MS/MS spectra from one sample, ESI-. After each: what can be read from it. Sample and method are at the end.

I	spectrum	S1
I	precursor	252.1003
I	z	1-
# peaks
74.0247 288 C2H4NO2- (C8H15ClO2 lost)
80.9650 51
177.0539 42
179.0686 79
206.0795 61
208.0952 440
214.1086 50
216.1237 999 C10H18NO4- (HCl lost)
234.0743 90
Annotation: Best ion formula, uncertain: C10H19ClNO4-. (p = 0.61). It comes off at 3.4 min. Energy setting: 30.

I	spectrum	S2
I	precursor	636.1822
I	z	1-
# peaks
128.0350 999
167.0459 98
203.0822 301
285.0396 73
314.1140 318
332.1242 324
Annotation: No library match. Ranked ion formulas (unconfirmed): C31H30N3O12- 0.50. The first would be C31H31N3O12 as [M-H]-. If C31H30N3O12-: fragments: 332.1242 C16H18N3O5-, 314.1140 C16H16N3O4-, 285.0396 C15H9O6-, 203.0822 C11H11N2O2-, 167.0459 C7H7N2O3-, 128.0350 C5H6NO3-. It comes off at 3.4 min. Energy setting: 30.

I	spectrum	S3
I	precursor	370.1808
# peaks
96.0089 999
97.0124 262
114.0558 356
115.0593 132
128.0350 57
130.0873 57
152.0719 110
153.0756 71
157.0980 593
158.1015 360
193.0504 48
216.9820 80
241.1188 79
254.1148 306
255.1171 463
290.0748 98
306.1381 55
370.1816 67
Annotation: Ion C16H25N4O6-, likely [M-H]- of C16H26N4O6; structure open. What was isolated is the M+1 isotope of that ion. (p = 0.92). It comes off at 3.3 min. Energy setting: 30.

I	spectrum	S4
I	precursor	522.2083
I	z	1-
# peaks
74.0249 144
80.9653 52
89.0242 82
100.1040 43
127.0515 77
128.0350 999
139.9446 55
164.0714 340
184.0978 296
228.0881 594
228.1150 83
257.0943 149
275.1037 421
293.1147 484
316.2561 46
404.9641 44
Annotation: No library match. No confident formula. It comes off at 3.3 min. Energy setting: 30.

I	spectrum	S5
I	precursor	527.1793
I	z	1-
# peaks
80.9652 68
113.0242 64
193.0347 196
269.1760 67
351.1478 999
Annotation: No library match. No confident formula. Losses from the precursor: C6H8O6 to 351.1478. It comes off at 3.4 min. Energy setting: 30.

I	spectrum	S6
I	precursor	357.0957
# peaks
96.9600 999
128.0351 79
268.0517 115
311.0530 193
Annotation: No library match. No confident formula. Losses from the precursor: C2H6O to 311.0530. It comes off at 3.2 min. Energy setting: 30.

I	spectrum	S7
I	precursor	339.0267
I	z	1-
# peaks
163.0034 173
165.0190 49 C8H5O4- (C7H7ClO3 lost)
175.0034 197
241.0505 52 C14H9O4- (CH3ClO3 lost)
285.0399 999 C15H9O6- (H3ClO lost)
Annotation: Ion C15H12ClO7-, likely [M+Cl]- of C15H12O7; structure open. (p = 0.80). It comes off at 3.4 min. Energy setting: 30.
Chance of each structure for C15H12O7 [M+Cl]-: Dihydrorobinetin, O=C1c2ccc(O)cc2OC(c2cc(O)c(O)c(O)c2)C1O, p=21% | Taxifolin, O=C1c2c(O)cc(O)cc2OC(c2ccc(O)c(O)c2)C1O, p=8% | something else, p=71%

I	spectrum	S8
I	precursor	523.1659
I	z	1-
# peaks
59.0137 171 C2H3O2-
71.0138 231 C3H3O2-
89.0242 999 C3H5O3-
97.0295 59 C5H5O2-
99.0086 99 C4H3O3-
101.0242 118 C4H5O3-
113.0246 93 C5H5O3-
125.0242 372 C6H5O3-
131.0347 100 C5H7O4-
149.0454 177 C5H9O5-
152.9960 59
183.0667 67 C9H11O4-
191.0561 98 C7H11O6-
233.0661 610 C9H13O7-
293.0867 384 C11H17O9-
480.2464 222
Annotation: [M+HCOO]- of C20H30O13; a weak lead is Kelampayoside A, COc1cc(OC2OC(COC3OCC(O)(CO)C3O)C(O)C(O)C2O)cc(OC)c1OC or something close to it. (p = 0.59). It comes off at 3.3 min. Energy setting: 30.

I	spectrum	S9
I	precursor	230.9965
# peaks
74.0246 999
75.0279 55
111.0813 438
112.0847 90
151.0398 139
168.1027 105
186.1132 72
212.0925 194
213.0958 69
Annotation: Composition C8H7O6S-; not identified further. This scan alone may not settle the call. Much of the strong signal is not assigned to this ion. The spectrum may be mixed. It comes off at 3.4 min. Energy setting: 30.

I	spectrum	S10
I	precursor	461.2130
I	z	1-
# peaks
74.0246 58 C2H4NO2-
80.9650 53
230.1029 999 C10H16NO5-
Annotation: Best ion formula, uncertain: C20H33N2O10-. Likely class: Carboxylic acids and derivatives. This ion alone may not settle the call. (p = 0.88). It comes off at 3.4 min. Energy setting: 30.

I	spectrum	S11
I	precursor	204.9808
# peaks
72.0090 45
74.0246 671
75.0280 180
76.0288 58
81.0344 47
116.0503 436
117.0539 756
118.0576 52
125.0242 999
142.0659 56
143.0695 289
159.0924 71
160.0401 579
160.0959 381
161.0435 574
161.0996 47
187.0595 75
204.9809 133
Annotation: Composition C6H5O6S-; not identified further. This scan alone may not settle the call. Much of the strong signal is not assigned to this ion. The spectrum may be mixed. It comes off at 3.1 min. Energy setting: 30.

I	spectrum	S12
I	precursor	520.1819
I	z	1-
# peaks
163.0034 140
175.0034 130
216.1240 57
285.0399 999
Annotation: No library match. Ranked ion formulas (unconfirmed): C17H34N3O13S- 0.33. It comes off at 3.4 min. Energy setting: 30.

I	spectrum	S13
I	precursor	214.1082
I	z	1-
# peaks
74.0246 999 C2H4NO2- (C8H12O2 lost)
214.1082 356 C10H16NO4- precursor
Annotation: Ion C10H16NO4-, likely [M-H]- of C10H17NO4; structure open. (p = 0.87). It comes off at 3.3 min. Energy setting: 30.

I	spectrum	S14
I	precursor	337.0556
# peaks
59.0138 146 C2H3O2-
71.0137 122 C3H3O2-
75.0087 593 C2H3O3-
85.0296 309 C4H5O2-
99.0087 148 C4H3O3-
109.0293 206 C6H5O2-
113.0242 589 C5H5O3-
135.0088 106
137.0241 190 C7H5O3-
157.0141 124 C6H5O5- (C9H8O4 lost)
161.1182 200
163.0035 212
165.0192 452 C8H5O4- (C7H8O5 lost)
203.0711 121 C12H11O3- (C3H2O6 lost)
229.0495 185 C13H9O4- (C2H4O5 lost)
239.0339 158
257.0455 154 C14H9O5- (CH4O4 lost)
301.0349 999 C15H9O7- (2 H2O lost)
Annotation: Best ion formula, uncertain: C15H13O9-. (p = 0.82) The spectrum may be mixed. It comes off at 3.2 min. Energy setting: 30.

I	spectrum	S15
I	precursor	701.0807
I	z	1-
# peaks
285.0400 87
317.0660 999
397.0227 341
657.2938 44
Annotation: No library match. Ranked ion formulas (unconfirmed): C31H25O17S- 0.18. It comes off at 3.4 min. Energy setting: 30.

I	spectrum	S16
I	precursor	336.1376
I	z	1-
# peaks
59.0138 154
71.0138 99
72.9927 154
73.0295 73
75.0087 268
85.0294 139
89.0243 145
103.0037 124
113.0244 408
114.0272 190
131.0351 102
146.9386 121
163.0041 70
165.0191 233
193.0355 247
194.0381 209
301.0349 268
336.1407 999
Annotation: Ion C14H23O9-, likely [M-H]- of C14H24O9; structure open. What was isolated is the M+1 isotope of that ion. (p = 0.90). It comes off at 3.2 min. Energy setting: 30.

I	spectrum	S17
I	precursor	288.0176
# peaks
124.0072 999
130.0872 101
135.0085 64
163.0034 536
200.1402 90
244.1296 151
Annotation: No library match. Ranked ion formulas (unconfirmed): C10H10NO7S- 0.86. The first would be C10H11NO7S as [M-H]-. It comes off at 3.1 min. Energy setting: 30.

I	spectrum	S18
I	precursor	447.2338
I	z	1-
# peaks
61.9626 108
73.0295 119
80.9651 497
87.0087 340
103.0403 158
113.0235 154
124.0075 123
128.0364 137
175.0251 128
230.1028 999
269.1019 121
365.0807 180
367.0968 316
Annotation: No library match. No confident formula. It comes off at 3.4 min. Energy setting: 30.

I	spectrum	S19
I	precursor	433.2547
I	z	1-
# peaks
74.0246 118 C2H4NO2-
216.1236 999 C10H18NO4-
Annotation: Best ion formula, uncertain: C20H37N2O8-. (p = 0.61). It comes off at 3.4 min. Energy setting: 30.

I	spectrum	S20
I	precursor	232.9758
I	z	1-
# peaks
107.0500 42
120.0122 48
151.0396 144
153.0190 999 C7H5O4- (SO3 lost)
173.0813 79
189.0016 63
232.9733 49 C7H5O7S- precursor
Annotation: Ion C7H5O7S-, likely [M-H]- of C7H6O7S; structure open. Likely class: Organic sulfuric acids and derivatives. (p = 0.83). It comes off at 3.2 min. Energy setting: 30.
Chance of each structure for C7H6O7S [M-H]-: 2-Hydroxy-5-(sulfooxy)benzoic acid, O=C(O)c1cc(OS(=O)(=O)O)ccc1O, p=11% | O=C(O)c1ccc(OS(=O)(=O)O)c(O)c1, p=8% | something else, p=81%

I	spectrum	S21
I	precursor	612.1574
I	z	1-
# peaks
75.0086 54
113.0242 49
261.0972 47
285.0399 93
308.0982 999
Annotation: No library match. No confident formula. It comes off at 3.4 min. Energy setting: 30.

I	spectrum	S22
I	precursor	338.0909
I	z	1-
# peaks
56.0268 816
59.0139 101 C2H3O2-
71.0137 589 C3H3O2-
72.9932 136 C2HO3-
73.0295 87 C3H5O2-
74.0009 999
75.0089 100 C2H3O3-
80.9655 67 HO3S-
85.0294 117 C4H5O2-
87.0089 196 C3H3O3-
101.0243 164 C4H5O3-
101.9958 291
113.0240 206 C5H5O3-
124.0075 75 C2H6NO3S-
276.1277 154
278.1074 169
285.0401 619
302.0399 64
Annotation: Best ion formula, uncertain: C12H20NO8S-. This ion alone may not settle the call. (p = 0.69). It comes off at 3.3 min. Energy setting: 30.

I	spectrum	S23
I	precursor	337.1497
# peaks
59.0138 38 C2H3O2-
71.0137 42 C3H3O2-
75.0085 131 C2H3O3-
85.0295 82 C4H5O2-
109.0293 50 C6H5O2-
113.0242 156 C5H5O3-
137.0235 62 C7H5O3-
149.0246 31 C8H5O3- (C6H20O6 lost)
157.0134 36 C6H5O5- (C8H20O4 lost)
163.0029 67
165.0188 169 C8H5O4- (C6H20O5 lost)
229.0504 40
239.0347 53
255.0300 30
257.0449 44
293.1252 33
301.0342 269
337.1494 999 C14H25O9- precursor
Annotation: Ion C14H25O9-, likely [M-H]- of C14H26O9; structure open. (p = 0.98). It comes off at 3.1 min. Energy setting: 30.

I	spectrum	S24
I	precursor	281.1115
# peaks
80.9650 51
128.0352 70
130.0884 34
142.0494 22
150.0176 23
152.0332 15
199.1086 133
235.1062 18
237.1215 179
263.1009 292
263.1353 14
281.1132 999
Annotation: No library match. No confident formula. Losses from the precursor: H2O to 263.1009, CO2 to 237.1215. It comes off at 3.2 min. Energy setting: 30.

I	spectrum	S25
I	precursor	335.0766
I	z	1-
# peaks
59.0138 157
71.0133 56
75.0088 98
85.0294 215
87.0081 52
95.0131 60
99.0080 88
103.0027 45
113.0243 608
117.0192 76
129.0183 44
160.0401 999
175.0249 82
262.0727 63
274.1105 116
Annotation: Best ion formula, uncertain: C16H15O8-. Much of the strong signal is not assigned to this ion. It comes off at 3.3 min. Energy setting: 30.

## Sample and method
Organism: Mus musculus
Mass spectrometer: Thermo Orbitrap Exploris 120
Strain: C57BL/6J
Material: ileal contents
Dose: 0 mg/kg
Treatment: saline control (gavage)
Time: 8 weeks
Extract: 80% methanol-water
Data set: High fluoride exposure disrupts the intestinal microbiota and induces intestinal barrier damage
